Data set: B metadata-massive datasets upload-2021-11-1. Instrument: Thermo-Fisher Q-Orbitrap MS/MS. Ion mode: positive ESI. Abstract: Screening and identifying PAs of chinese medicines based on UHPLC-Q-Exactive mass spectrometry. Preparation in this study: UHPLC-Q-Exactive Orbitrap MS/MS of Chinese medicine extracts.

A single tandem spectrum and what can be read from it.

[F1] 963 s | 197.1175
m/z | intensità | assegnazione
72.9378 | 100 | 
174.9851 | 54 | 
95.0857 | 37 | C7H11+ (C4H6O3 lost)
91.0546 | 33 | C7H7+ (C4H10O3 lost)
67.0546 | 31 | C5H7+ (C6H10O3 lost)
105.0701 | 28 | C8H9+ (C3H8O3 lost)
81.0701 | 28 | C6H9+ (C5H8O3 lost)
90.9479 | 26 | 
133.1013 | 24 | C10H13+ (CH2O2 + H2O lost)
55.0548 | 24 | C4H7+ (C7H10O3 lost)
79.0546 | 13 | C6H7+ (C5H10O3 lost)
131.9743 | 10 | 
108.9586 | 9 | 
107.0858 | 9 | C8H11+ (C3H6O3 lost)
57.0705 | 9 | C4H9+ (C7H8O3 lost)
74.9378 | 9 | 
179.1067 | 8 | C11H15O2+ (H2O lost)
93.0704 | 8 | C7H9+ (C4H8O3 lost)
-> Ion formula C11H17O3+; adduct and structure open.
Possible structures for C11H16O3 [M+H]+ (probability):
- Loliolide, CC1(C)CC(O)CC2(C)OC(=O)C=C12 (0.20)
- 9-ethyl-8-hydroxy-4-oxatricyclo[5.2.1.02,6]decan-3-one, CCC1C(O)C2CC1C1C(=O)OCC21 (0.05)
- 10-ethyl-8-hydroxy-4-oxatricyclo[5.2.1.02,6]decan-3-one, CCC1C2CC(O)C1C1COC(=O)C21 (0.05)
- something else (0.70)
